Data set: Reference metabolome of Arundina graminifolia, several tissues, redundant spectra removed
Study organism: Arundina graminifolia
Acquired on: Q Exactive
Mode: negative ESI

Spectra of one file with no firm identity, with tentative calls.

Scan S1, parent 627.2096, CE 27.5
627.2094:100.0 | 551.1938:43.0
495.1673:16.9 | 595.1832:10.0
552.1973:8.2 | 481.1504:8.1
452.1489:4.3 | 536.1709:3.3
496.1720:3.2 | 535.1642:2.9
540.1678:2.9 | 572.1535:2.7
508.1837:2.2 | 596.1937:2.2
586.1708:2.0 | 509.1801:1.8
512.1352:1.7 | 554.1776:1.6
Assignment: Neutral losses: CH4O to 595.1832, C5H8O4 to 495.1673.

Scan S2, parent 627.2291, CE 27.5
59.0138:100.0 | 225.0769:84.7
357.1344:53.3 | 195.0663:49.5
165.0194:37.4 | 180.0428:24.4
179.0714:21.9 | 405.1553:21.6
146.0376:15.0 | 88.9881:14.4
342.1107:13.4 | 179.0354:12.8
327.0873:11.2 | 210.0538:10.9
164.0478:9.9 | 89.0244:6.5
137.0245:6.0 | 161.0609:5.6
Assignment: Tentatively COc1cc(C=CCO)ccc1OC(CO)C(O)c1cc(OC)c(OC2OC(CO)C(O)C(O)C2O)c(OC)c1 or a related isomer (C27H36O13, [M+CH3COO]-). (p = 0.52).
Peaks: 59.0138: C2H3O2- | 88.9881: C2HO4- | 89.0244: C3H5O3- | 137.0245: C7H5O3- | 146.0376: C9H6O2-• | 161.0609: C10H9O2- | 165.0194: C8H5O4- | 179.0354: C9H7O4- | 179.0714: C10H11O3- | 180.0428: C9H8O4-• | 195.0663: C10H11O4- | 210.0538: C10H10O5-• | 225.0769: C11H13O5- | 327.0873: C18H15O6- | 342.1107: C19H18O6-• | 357.1344: C20H21O6- | 405.1553: C21H25O8-
Structure candidates for C27H36O13 [M+CH3COO]-, most likely first: 0.35 COc1cc(C=CCO)ccc1OC(CO)C(O)c1cc(OC)c(OC2OC(CO)C(O)C(O)C2O)c(OC)c1 | 0.10 COc1cc(C=CCO)ccc1OC(CO)C(OC1OC(CO)C(O)C(O)C1O)c1cc(OC)c(O)c(OC)c1 | 0.07 Citrusin B, COc1cc(C(O)C(CO)Oc2c(OC)cc(C=CCO)cc2OC)ccc1OC1OC(CO)C(O)C(O)C1O | 0.48 other

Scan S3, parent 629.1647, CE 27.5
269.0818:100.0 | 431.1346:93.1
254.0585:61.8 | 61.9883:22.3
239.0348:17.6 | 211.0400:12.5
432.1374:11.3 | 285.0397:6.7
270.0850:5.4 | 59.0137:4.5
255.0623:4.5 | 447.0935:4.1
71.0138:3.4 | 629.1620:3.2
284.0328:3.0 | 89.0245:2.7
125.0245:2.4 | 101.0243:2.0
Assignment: Ion formula probably C28H34ClO14-. (p = 0.83).
Peaks: 59.0137: C2H3O2- | 211.0400: C13H7O3- | 254.0585: C15H10O4-• | 269.0818: C16H13O4- | 285.0397: C9H14ClO8- | 629.1620: precursor

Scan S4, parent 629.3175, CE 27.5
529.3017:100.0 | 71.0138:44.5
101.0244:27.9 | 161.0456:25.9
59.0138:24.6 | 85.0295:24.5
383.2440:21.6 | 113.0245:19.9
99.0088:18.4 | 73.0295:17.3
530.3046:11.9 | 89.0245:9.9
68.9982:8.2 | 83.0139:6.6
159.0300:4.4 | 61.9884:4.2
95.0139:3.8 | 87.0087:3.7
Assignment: Likely formula C31H50O13 ([M-H]-, ion C31H49O13-). (p = 0.72).
Peaks: 59.0138: C2H3O2- | 68.9982: C3HO2- | 71.0138: C3H3O2- | 73.0295: C3H5O2- | 83.0139: C4H3O2- | 85.0295: C4H5O2- | 89.0245: C3H5O3- | 99.0088: C4H3O3- | 101.0244: C4H5O3- | 113.0245: C5H5O3- | 159.0300: C6H7O5- | 161.0456: C6H9O5- | 383.2440: C21H35O6- | 529.3017: C27H45O10-

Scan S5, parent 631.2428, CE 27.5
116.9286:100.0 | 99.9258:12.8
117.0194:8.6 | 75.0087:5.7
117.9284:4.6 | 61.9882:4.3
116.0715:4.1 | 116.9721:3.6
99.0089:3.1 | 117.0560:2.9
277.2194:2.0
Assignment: By mass alone: 117.0194 C4H5O4-, 75.0087 C2H3O3-.

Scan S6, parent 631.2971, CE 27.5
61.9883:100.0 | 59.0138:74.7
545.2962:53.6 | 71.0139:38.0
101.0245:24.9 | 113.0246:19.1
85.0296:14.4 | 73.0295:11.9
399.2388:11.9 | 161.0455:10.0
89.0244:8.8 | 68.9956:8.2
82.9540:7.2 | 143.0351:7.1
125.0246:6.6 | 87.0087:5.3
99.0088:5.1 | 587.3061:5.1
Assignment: Composition C30H47O14-; not identified further. (p = 0.98).
Peaks: 59.0138: C2H3O2- | 71.0139: C3H3O2- | 73.0295: C3H5O2- | 85.0296: C4H5O2- | 87.0087: C3H3O3- | 89.0244: C3H5O3- | 99.0088: C4H3O3- | 101.0245: C4H5O3- | 113.0246: C5H5O3- | 125.0246: C6H5O3- | 143.0351: C6H7O4- | 161.0455: C6H9O5- | 399.2388: C21H35O7-

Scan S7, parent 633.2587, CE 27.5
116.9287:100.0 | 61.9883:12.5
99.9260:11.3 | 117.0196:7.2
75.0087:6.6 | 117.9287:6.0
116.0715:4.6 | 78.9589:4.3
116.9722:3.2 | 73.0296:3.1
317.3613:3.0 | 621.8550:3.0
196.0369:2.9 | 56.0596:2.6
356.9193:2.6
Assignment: By mass alone: 117.0196 C4H5O4-, 75.0087 C2H3O3-.

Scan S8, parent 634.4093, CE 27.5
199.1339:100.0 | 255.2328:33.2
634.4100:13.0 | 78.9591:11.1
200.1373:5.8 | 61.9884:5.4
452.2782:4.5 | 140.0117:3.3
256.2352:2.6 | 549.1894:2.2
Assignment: A weak lead: PE 27:1;O, C32H62NO9P, [M-H]-. (p = 0.72).
Peaks: 78.9591: O3P- | 199.1339: C11H19O3- | 255.2328: C16H31O2- | 452.2782: C21H43NO7P- | 634.4100: precursor

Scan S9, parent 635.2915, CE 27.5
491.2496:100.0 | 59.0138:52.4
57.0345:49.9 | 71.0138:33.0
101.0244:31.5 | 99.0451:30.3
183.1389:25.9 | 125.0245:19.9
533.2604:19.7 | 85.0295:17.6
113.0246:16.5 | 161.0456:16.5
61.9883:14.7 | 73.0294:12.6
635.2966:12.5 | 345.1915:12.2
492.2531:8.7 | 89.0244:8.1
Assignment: Ion formula probably C29H47O15-. (p = 0.81).
Peaks: 57.0345: C3H5O- | 59.0138: C2H3O2- | 71.0138: C3H3O2- | 73.0294: C3H5O2- | 85.0295: C4H5O2- | 89.0244: C3H5O3- | 99.0451: C5H7O2- | 101.0244: C4H5O3- | 113.0246: C5H5O3- | 125.0245: C6H5O3- | 161.0456: C6H9O5- | 183.1389: C11H19O2- | 491.2496: C23H39O11- | 533.2604: C25H41O12- | 635.2966: precursor

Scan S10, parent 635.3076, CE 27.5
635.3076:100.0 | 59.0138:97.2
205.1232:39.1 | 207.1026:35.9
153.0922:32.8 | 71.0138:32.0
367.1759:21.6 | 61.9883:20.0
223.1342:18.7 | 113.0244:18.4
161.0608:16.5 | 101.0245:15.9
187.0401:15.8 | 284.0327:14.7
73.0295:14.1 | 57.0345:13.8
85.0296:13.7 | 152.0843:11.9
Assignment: Ion formula probably C33H47O12-. (p = 0.80).
Peaks: 57.0345: C3H5O- | 59.0138: C2H3O2- | 71.0138: C3H3O2- | 73.0295: C3H5O2- | 85.0296: C4H5O2- | 101.0245: C4H5O3- | 113.0244: C5H5O3- | 152.0843: C9H12O2-• | 153.0922: C9H13O2- | 161.0608: C10H9O2- | 187.0401: C11H7O3- | 205.1232: C13H17O2- | 207.1026: C12H15O3- | 223.1342: C13H19O3- | 284.0327: C15H8O6-• | 635.3076: precursor

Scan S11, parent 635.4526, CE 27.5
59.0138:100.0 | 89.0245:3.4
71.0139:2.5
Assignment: By mass alone: 59.0138 C2H3O2-. Tentative formulas, best first: C37H63O8- 0.85. Top candidate: [M-H]- of C37H64O8.

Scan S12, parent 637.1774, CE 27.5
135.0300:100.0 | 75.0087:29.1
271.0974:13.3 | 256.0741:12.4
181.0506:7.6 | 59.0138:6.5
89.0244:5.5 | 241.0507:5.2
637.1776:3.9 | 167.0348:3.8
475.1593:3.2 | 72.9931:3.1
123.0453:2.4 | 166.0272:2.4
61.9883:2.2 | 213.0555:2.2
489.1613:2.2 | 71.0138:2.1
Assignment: Ion formula probably C29H33O16-. (p = 0.61).
Peaks: 59.0138: C2H3O2- | 75.0087: C2H3O3- | 89.0244: C3H5O3- | 135.0300: C4H7O5- | 181.0506: C9H9O4- | 241.0507: C14H9O4- | 256.0741: C15H12O4-• | 271.0974: C16H15O4- | 637.1776: precursor

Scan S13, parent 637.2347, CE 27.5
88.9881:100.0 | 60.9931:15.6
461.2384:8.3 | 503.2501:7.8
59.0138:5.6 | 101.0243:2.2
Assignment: By mass alone: 59.0138 C2H3O2-. Tentative formulas, best first: C40H33N2O6- 0.11.

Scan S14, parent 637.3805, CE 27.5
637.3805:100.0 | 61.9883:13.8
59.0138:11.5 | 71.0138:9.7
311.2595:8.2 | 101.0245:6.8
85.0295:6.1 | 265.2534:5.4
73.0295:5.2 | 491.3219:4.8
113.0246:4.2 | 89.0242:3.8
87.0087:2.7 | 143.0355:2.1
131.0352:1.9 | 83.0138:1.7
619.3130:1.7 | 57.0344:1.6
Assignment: Composition C31H57O13-; not identified further. (p = 0.99).
Peaks: 57.0344: C3H5O- | 59.0138: C2H3O2- | 71.0138: C3H3O2- | 73.0295: C3H5O2- | 83.0138: C4H3O2- | 85.0295: C4H5O2- | 87.0087: C3H3O3- | 89.0242: C3H5O3- | 101.0245: C4H5O3- | 113.0246: C5H5O3- | 131.0352: C5H7O4- | 143.0355: C6H7O4- | 265.2534: C18H33O- | 311.2595: C19H35O3- | 637.3805: precursor

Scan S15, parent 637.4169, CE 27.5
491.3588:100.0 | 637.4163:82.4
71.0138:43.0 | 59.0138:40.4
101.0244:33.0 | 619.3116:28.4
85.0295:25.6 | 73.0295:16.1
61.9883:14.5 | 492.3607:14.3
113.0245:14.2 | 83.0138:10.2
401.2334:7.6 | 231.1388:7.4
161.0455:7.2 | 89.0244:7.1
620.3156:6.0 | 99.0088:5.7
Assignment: Ion formula probably C32H61O12-. (p = 0.83).
Peaks: 59.0138: C2H3O2- | 71.0138: C3H3O2- | 73.0295: C3H5O2- | 83.0138: C4H3O2- | 85.0295: C4H5O2- | 89.0244: C3H5O3- | 99.0088: C4H3O3- | 101.0244: C4H5O3- | 113.0245: C5H5O3- | 161.0455: C6H9O5- | 231.1388: C15H19O2- | 491.3588: C26H51O8- | 637.4163: precursor

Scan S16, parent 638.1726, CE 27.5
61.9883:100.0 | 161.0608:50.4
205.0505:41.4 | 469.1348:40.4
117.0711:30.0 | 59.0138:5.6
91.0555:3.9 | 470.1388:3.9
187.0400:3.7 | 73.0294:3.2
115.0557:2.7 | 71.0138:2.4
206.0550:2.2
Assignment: By mass alone: 117.0711 C9H9-, 59.0138 C2H3O2-.

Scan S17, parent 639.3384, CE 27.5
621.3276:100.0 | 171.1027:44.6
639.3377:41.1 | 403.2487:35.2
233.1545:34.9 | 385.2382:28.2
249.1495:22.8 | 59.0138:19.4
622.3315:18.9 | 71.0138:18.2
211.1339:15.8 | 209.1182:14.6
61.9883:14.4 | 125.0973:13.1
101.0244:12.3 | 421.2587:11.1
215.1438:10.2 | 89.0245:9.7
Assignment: Ion formula probably C33H51O12-. (p = 0.63).
Peaks: 59.0138: C2H3O2- | 71.0138: C3H3O2- | 89.0245: C3H5O3- | 101.0244: C4H5O3- | 125.0973: C8H13O- | 171.1027: C9H15O3- | 209.1182: C12H17O3- | 211.1339: C12H19O3- | 215.1438: C15H19O- | 233.1545: C15H21O2- | 249.1495: C15H21O3- | 385.2382: C24H33O4- | 403.2487: C24H35O5- | 639.3377: precursor

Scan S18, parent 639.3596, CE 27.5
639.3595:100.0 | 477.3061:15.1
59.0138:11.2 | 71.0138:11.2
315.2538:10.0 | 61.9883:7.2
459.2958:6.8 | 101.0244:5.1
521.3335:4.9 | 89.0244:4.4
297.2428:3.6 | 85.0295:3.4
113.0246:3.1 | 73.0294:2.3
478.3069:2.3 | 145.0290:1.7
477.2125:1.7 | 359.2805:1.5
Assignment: Composition C30H55O14-; not identified further. (p = 1.00).
Peaks: 59.0138: C2H3O2- | 71.0138: C3H3O2- | 73.0294: C3H5O2- | 85.0295: C4H5O2- | 89.0244: C3H5O3- | 101.0244: C4H5O3- | 113.0246: C5H5O3- | 145.0290: C9H5O2- | 359.2805: C20H39O5- | 521.3335: C26H49O10- | 639.3595: precursor

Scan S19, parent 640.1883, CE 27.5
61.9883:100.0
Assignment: Not annotated.

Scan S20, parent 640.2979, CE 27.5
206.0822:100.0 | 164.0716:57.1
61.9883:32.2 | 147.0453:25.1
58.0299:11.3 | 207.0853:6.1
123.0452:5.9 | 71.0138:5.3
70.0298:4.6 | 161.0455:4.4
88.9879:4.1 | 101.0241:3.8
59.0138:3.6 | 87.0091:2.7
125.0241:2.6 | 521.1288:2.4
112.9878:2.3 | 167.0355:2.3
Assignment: Tentative formulas, best first: C31H46NO13- 0.90. Assuming C31H46NO13-: fragment formulas: 206.0822 C11H12NO3-, 164.0716 C9H10NO2-, 161.0455 C6H9O5-, 147.0453 C9H7O2-, 123.0452 C7H7O2-, 88.9879 C2HO4-, 71.0138 C3H3O2-, 70.0298 C3H4NO-, 58.0299 C2H4NO-.

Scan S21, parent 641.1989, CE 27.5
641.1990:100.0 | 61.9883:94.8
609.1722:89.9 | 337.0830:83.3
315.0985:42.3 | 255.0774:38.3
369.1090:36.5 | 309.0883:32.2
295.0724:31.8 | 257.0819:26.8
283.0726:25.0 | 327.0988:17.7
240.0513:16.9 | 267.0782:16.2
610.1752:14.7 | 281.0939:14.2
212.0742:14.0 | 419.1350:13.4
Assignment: No annotation.

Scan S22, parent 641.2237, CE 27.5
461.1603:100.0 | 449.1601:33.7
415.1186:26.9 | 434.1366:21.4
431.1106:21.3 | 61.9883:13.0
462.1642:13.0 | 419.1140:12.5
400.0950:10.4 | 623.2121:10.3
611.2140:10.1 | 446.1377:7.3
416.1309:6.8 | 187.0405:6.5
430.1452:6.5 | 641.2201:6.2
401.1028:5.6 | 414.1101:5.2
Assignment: Neutral losses: CH2O to 611.2140, C6H12O6 to 461.1603.

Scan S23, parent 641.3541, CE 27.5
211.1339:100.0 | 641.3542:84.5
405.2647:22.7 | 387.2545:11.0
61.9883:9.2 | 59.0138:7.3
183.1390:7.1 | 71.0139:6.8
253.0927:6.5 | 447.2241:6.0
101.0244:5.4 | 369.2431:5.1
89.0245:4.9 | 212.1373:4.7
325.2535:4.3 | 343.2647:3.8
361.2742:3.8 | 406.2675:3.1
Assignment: By mass alone: 101.0244 C4H5O3-, 71.0139 C3H3O2-, 59.0138 C2H3O2-.

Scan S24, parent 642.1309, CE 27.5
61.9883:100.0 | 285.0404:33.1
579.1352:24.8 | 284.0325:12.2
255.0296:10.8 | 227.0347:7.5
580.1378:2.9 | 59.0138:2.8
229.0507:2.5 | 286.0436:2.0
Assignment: Unassigned.

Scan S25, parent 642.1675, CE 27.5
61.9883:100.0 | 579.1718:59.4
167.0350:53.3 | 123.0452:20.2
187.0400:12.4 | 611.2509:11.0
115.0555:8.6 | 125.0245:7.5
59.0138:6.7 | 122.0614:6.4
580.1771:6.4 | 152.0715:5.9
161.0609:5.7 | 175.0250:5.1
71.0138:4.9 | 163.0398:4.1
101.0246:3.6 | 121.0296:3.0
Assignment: By mass alone: 125.0245 C6H5O3-, 123.0452 C7H7O2-, 122.0614 C7H8NO-, 115.0555 C9H7-, 59.0138 C2H3O2-.
